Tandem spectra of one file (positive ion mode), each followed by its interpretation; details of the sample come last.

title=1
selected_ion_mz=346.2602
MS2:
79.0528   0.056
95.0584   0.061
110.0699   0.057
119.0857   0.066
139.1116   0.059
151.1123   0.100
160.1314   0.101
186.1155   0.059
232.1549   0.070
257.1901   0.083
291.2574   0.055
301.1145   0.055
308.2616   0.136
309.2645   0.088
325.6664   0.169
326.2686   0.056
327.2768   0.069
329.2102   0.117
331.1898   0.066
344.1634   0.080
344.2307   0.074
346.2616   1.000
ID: Fragments with one fitting formula: 139.1116 C9H15O+, 119.0857 C9H11+. No formula scored well. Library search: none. tR 4.2 min.

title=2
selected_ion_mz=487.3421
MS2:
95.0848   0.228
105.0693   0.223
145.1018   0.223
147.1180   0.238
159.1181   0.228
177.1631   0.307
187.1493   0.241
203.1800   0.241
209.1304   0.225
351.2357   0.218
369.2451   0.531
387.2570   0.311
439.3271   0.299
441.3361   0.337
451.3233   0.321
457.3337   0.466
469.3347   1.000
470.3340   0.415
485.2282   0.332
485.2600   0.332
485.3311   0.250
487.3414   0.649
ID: Best ion formula, uncertain: C30H47O5+. tR 4.4 min.

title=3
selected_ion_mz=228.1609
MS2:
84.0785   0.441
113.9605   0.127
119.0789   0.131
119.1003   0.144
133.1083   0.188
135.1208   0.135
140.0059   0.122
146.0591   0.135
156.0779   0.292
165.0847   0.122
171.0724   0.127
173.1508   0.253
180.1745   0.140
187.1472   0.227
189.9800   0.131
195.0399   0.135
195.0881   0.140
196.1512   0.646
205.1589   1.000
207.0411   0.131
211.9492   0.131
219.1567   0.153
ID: Best ion formula, uncertain: C12H22NO3+. A better scan would help confirm this. Some main peaks are unassigned, so the spectrum may be mixed. tR 4.2 min.

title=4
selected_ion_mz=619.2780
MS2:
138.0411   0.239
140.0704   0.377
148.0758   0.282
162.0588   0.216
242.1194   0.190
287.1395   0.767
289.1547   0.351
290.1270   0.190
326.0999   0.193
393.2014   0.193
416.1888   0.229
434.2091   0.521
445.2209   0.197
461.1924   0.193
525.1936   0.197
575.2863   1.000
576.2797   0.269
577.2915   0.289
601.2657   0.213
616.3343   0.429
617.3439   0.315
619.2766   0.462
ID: Ion C33H39N4O8+, likely [M+H]+ of C33H38N4O8; structure open. Class: Tetrapyrroles and derivatives. A better scan would help confirm this. tR 4.5 min.
Structure candidates for C33H38N4O8 [M+H]+, most likely first: C=CC1=C(C)C(Cc2[nH]c(C3c4[nH]c(CC5NC(=O)C(C)=C5CCO)c(C)c4C(=O)C3C(=O)O)c(CCC(=O)O)c2C)NC1=O (in silico) 13%; not listed 87%
Assigned peaks: 619.2766: C33H39N4O8+ precursor; 601.2657: C33H37N4O7+ loss of H2O; 575.2863: C32H39N4O6+ loss of CO2; 461.1924: C23H29N2O8+ loss of C10H10N2; 416.1888: C17H28N4O8+•; 393.2014: C20H29N2O6+; 289.1547: C16H21N2O3+; 287.1395: C16H19N2O3+; 148.0758: C9H10NO+; 140.0704: C7H10NO2+

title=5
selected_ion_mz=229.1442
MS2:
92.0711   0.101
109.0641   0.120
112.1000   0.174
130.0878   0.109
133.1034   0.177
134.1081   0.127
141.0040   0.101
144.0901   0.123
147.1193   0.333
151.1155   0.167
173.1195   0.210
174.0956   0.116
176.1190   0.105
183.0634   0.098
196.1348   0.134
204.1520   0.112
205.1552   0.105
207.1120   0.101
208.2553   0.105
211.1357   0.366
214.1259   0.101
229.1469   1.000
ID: Fragments with one fitting formula: 92.0711 C3H10NO2+. No formula scored well. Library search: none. tR 4.3 min.

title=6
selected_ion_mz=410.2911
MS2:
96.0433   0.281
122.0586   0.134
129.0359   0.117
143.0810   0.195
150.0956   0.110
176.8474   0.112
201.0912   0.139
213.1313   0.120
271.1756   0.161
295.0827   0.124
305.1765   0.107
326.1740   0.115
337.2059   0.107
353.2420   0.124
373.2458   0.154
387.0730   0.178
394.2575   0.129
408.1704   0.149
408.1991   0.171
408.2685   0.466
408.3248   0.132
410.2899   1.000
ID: Fragments with one fitting formula: 143.0810 C6H11N2O2+. No formula scored well. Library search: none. tR 4.1 min.

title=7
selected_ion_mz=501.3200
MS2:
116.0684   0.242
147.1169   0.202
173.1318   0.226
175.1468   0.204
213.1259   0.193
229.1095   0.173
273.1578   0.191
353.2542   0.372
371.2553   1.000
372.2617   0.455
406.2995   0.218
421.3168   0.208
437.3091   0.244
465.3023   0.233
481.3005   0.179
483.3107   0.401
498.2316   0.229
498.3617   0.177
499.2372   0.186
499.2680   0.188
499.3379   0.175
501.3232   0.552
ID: Fragments with one fitting formula: 173.1318 C13H17+, 147.1169 C11H15+. No formula scored well. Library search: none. tR 4.5 min.

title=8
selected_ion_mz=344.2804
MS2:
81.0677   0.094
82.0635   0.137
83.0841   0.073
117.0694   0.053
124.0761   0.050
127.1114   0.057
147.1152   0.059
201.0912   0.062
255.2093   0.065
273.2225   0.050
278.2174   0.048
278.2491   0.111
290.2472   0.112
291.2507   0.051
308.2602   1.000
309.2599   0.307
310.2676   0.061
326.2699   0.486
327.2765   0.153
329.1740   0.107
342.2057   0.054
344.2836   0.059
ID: Best ion formula, uncertain: C19H38NO4+. A better scan would help confirm this. tR 4.3 min.

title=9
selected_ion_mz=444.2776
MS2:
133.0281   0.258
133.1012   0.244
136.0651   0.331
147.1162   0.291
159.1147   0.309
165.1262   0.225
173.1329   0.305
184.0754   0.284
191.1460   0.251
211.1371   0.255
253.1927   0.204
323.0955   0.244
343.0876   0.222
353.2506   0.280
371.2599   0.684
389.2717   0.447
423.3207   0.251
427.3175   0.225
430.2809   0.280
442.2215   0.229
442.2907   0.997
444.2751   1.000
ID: Fragments with one fitting formula: 173.1329 C13H17+, 147.1162 C11H15+, 133.1012 C10H13+. No formula scored well. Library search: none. tR 4.4 min.

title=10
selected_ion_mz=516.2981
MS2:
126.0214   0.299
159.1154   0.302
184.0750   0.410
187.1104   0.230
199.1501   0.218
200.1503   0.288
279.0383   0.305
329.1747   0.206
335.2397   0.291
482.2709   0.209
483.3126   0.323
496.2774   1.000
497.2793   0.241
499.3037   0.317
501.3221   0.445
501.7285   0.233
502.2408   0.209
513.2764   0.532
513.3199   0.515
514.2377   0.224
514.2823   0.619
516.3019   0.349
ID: No formula scored well. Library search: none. tR 4.2 min.

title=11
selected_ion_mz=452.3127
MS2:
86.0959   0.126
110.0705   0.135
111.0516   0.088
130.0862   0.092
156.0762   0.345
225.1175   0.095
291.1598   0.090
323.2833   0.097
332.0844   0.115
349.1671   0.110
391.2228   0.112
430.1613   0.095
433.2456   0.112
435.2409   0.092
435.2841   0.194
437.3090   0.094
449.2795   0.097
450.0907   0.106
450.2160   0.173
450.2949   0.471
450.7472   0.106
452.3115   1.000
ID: Best ion formula, uncertain: C24H42N3O5+. A better scan would help confirm this. tR 4.2 min.

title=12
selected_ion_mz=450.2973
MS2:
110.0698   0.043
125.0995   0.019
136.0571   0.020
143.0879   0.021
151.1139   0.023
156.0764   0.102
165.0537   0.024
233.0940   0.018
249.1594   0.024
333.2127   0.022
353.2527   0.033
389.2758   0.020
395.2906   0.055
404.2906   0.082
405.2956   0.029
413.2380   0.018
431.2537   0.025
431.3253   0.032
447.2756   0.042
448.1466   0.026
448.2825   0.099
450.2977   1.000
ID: Best ion formula, uncertain: C24H40N3O5+. tR 4.3 min.

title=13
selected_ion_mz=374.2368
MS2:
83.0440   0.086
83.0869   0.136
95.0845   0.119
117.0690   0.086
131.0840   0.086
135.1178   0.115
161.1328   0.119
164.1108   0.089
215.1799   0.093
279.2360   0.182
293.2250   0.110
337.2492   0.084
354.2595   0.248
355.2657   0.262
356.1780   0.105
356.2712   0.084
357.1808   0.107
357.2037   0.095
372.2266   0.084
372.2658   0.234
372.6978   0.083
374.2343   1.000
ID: Fragments with one fitting formula: 161.1328 C12H17+, 117.0690 C9H9+. No formula scored well. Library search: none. tR 4.5 min.

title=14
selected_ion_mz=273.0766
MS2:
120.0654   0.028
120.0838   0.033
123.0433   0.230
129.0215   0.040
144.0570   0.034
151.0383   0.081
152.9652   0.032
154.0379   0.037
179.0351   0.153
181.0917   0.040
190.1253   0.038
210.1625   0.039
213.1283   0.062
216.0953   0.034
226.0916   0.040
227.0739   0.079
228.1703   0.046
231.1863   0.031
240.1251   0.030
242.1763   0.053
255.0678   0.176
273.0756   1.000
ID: Composition C15H13O5+; not identified further. tR 4.2 min.

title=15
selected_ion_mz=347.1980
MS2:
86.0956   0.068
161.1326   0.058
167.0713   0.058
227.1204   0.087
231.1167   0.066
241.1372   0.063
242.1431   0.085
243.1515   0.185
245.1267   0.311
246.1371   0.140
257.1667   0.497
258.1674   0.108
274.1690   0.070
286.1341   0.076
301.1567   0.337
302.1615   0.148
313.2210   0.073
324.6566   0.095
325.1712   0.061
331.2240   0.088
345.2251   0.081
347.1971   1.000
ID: Fragments with one fitting formula: 161.1326 C12H17+, 86.0956 C5H12N+. No formula scored well. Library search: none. tR 4.6 min.

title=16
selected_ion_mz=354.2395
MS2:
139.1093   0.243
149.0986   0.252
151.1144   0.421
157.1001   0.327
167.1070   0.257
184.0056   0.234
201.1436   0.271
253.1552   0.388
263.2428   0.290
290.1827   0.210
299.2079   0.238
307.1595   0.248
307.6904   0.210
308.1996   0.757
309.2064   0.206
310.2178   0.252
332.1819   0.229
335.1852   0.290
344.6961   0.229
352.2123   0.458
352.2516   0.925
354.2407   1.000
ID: Fragments with one fitting formula: 167.1070 C10H15O2+. No formula scored well. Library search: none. tR 4.3 min.

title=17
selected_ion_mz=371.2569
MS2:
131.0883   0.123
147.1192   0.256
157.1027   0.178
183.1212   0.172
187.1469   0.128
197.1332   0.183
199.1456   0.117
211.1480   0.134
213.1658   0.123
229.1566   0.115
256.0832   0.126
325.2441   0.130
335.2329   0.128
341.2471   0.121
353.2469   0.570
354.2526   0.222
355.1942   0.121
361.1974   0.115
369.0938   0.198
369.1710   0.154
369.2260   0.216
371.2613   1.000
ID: Neutral losses: 2 H2O to 335.2329. No formula scored well. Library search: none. tR 4.3 min.

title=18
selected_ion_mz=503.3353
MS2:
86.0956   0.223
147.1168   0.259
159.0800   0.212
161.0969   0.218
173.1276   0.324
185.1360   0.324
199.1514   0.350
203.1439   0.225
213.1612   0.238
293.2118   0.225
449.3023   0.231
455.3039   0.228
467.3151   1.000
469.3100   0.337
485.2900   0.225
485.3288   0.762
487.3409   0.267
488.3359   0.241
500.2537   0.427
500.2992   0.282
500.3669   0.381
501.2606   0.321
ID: Neutral losses: 3 H2O to 449.3023. Fragments with one fitting formula: 147.1168 C11H15+, 86.0956 C5H12N+. No formula scored well. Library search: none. tR 4.3 min.

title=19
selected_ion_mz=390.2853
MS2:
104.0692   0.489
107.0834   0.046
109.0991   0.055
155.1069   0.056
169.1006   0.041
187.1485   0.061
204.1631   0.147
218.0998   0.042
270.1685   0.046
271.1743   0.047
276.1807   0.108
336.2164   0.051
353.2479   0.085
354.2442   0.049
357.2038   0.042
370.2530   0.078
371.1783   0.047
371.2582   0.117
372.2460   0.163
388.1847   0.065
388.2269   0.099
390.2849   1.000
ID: Fragments with one fitting formula: 169.1006 C13H13+, 155.1069 C9H15O2+. No formula scored well. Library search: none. tR 4.2 min.

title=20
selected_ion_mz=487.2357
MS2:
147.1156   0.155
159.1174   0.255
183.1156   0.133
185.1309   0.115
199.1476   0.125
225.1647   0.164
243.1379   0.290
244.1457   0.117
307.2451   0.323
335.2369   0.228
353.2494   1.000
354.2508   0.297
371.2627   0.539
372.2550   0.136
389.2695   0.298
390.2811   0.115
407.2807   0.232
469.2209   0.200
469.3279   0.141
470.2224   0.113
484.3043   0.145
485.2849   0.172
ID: Ion C24H39O8S+, likely [M+H]+ of C24H38O8S; structure open. tR 4.5 min.

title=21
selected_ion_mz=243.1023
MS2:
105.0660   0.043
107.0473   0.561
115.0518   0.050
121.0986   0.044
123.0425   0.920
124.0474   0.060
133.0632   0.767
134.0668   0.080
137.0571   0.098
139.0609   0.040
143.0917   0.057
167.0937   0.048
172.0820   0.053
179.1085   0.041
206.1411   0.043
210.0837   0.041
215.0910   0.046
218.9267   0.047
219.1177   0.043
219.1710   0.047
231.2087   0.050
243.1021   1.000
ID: Composition C15H15O3+; not identified further. A better scan would help confirm this. Some main peaks are unassigned, so the spectrum may be mixed. tR 4.4 min.

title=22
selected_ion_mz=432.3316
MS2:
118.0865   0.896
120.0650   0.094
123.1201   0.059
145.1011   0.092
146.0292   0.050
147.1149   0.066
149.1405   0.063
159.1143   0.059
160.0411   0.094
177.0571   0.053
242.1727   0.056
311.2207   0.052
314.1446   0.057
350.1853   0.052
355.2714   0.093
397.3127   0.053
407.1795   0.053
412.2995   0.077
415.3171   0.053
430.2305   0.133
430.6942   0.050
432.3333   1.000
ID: Fragments with one fitting formula: 145.1011 C11H13+, 120.0650 C4H10NO3+, 118.0865 C5H12NO2+. No formula scored well. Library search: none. tR 4.5 min.

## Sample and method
Source: Mus musculus
MS platform: maXis
Preparation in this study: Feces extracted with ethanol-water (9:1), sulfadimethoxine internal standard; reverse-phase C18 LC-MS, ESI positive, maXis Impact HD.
Extract: ethanol-water (9:1)
Time: 6 months
Method: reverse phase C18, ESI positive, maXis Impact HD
Genotype: Iga knockout
Health: no IgA
Strain: C57Bl/6
Antibiotics: none
Material: feces
Treatment: normal chow diet
Study: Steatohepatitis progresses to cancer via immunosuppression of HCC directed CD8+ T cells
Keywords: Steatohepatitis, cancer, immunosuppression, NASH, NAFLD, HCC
